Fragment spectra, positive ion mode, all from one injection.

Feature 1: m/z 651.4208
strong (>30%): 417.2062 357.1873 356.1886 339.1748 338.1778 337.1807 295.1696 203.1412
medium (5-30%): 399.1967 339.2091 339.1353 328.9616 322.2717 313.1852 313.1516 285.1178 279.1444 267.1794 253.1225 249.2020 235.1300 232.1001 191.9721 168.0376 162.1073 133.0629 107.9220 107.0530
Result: Formula candidates: C35H59N2O9+, score 0.09. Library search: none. RT = 9.2 min

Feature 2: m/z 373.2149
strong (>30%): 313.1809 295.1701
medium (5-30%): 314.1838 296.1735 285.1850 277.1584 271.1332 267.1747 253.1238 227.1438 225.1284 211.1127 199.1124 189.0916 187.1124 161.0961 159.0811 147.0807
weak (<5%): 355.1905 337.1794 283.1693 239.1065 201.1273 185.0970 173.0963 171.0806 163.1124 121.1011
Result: Mass differences fit C6H6 to 295.1701. Formula candidates: C18H33N2O4S+, score 0.14. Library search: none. RT = 9.2 min

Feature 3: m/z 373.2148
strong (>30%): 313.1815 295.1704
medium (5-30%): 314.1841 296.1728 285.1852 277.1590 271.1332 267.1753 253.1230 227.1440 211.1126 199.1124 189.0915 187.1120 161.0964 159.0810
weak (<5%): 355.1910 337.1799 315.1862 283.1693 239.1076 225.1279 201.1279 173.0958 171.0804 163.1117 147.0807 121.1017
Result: Mass differences fit C6H6 to 295.1704. Formula candidates: C18H33N2O4S+, score 0.15. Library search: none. RT = 9.2 min

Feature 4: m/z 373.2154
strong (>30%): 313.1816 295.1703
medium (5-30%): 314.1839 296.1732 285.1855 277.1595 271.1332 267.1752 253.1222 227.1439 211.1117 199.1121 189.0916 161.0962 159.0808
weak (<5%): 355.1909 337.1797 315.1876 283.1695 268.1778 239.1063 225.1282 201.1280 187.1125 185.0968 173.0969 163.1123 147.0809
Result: Mass differences fit C6H6 to 295.1703. Formula candidates: C18H33N2O4S+, score 0.14. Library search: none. RT = 9.3 min

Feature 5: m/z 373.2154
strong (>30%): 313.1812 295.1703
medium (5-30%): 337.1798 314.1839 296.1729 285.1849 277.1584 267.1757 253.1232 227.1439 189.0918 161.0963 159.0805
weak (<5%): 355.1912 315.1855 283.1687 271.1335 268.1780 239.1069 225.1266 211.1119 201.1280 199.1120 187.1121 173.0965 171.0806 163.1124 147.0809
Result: Mass differences fit C6H6 to 295.1703. Formula candidates: C18H33N2O4S+, score 0.14. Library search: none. RT = 9.3 min

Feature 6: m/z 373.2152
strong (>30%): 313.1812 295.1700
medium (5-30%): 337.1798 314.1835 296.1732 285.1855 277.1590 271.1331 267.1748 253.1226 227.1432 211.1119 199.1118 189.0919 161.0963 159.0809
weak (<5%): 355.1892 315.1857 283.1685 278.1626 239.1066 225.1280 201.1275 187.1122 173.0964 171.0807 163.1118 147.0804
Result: Mass differences fit C6H6 to 295.1700. Formula candidates: C18H33N2O4S+, score 0.14. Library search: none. RT = 9.3 min

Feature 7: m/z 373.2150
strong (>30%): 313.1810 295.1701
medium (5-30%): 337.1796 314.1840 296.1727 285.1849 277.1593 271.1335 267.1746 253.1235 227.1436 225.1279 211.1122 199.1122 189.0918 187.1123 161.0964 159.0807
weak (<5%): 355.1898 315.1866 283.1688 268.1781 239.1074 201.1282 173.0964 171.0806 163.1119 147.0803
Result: Mass differences fit C6H6 to 295.1701. Formula candidates: C18H33N2O4S+, score 0.14. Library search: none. RT = 9.3 min

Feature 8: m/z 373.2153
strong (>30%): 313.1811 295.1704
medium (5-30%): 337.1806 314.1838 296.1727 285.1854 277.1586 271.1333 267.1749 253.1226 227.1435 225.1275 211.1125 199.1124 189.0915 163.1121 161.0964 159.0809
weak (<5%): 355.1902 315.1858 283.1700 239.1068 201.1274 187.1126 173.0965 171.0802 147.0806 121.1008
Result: Mass differences fit C6H6 to 295.1704. Formula candidates: C18H33N2O4S+, score 0.14. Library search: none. RT = 9.3 min

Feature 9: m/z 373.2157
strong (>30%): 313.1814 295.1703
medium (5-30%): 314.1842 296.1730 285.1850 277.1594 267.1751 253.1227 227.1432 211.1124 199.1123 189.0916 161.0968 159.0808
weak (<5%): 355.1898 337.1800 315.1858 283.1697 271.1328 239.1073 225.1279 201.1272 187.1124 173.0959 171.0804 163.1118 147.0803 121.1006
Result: Mass differences fit C6H6 to 295.1703. Formula candidates: C18H33N2O4S+, score 0.13. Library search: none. RT = 9.3 min

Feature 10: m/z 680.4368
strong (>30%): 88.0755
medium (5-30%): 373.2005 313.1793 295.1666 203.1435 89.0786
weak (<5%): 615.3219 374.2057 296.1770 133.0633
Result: By mass alone: 88.0755 C4H10NO+. Formula candidates: C37H62NO10+, score 0.16. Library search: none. RT = 9.4 min

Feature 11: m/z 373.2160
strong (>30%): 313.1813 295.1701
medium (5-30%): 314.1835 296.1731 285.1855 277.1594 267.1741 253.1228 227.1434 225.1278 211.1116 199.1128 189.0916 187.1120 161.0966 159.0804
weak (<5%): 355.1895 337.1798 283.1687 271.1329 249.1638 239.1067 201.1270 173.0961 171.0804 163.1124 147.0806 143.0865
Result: Mass differences fit C6H6 to 295.1701. Formula candidates: C18H33N2O4S+, score 0.15. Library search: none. RT = 9.4 min

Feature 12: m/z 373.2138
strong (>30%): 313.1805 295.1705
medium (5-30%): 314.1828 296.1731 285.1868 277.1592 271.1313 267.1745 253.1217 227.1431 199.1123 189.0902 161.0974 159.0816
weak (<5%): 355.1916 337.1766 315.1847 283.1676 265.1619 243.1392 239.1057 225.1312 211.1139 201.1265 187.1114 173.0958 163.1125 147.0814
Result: Formula candidates: C21H29N2O4+, score 0.11. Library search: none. RT = 9.4 min

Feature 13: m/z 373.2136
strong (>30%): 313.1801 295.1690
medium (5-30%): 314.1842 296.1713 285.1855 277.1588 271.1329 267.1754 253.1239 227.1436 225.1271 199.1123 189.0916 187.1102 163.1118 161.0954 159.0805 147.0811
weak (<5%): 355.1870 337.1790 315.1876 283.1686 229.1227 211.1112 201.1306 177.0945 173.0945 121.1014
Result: Mass differences fit C6H6 to 295.1690. Formula candidates: C21H29N2O4+, score 0.10. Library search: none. RT = 9.5 min

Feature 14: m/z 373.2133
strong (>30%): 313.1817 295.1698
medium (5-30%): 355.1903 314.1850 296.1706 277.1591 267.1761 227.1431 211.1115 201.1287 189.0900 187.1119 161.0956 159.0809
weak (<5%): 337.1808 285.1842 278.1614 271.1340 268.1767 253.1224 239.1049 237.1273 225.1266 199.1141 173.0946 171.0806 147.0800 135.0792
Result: Formula candidates: C21H29N2O4+, score 0.18. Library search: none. RT = 9.5 min

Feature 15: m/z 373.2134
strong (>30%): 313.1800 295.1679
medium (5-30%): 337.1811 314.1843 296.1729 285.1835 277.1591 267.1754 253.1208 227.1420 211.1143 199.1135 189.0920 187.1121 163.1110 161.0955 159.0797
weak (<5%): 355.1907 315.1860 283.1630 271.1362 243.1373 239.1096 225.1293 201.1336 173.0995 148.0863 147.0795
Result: Mass differences fit C6H6 to 295.1679. Formula candidates: C21H29N2O4+, score 0.26. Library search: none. RT = 9.5 min

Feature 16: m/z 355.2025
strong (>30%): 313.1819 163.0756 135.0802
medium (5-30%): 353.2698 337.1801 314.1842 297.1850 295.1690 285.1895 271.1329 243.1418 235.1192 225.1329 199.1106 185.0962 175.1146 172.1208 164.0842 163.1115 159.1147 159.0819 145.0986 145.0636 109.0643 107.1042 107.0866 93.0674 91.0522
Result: By mass alone: 107.0866 C8H11+. Formula candidates: C21H27N2O3+, score 0.26. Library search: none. RT = 9.7 min

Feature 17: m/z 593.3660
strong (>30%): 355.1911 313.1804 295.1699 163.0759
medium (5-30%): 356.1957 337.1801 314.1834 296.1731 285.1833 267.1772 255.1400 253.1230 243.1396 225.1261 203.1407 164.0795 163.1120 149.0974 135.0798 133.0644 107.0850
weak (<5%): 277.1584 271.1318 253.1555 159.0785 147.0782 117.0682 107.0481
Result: Formula candidates: C40H49O4+, score 0.08. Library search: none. RT = 9.7 min

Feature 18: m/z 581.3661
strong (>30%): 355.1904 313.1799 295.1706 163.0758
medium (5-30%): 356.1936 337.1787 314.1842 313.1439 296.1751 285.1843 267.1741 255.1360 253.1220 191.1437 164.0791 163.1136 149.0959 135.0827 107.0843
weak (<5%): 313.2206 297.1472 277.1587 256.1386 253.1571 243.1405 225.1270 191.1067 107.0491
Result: Formula candidates: C36H53O4S+, score 0.14. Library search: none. RT = 9.8 min

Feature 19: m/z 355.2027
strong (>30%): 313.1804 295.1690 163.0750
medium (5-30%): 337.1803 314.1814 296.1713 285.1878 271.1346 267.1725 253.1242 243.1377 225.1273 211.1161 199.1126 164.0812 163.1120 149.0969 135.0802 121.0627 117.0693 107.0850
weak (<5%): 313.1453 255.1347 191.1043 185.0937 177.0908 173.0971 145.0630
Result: Formula candidates: C18H31N2O3S+, score 0.10. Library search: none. RT = 9.8 min

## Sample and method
Source given for the study: eudicotyledons
MS platform: Maxis II q-TOF
Preparation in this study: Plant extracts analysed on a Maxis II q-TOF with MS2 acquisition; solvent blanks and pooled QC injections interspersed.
Study: Various plant parts
Accession: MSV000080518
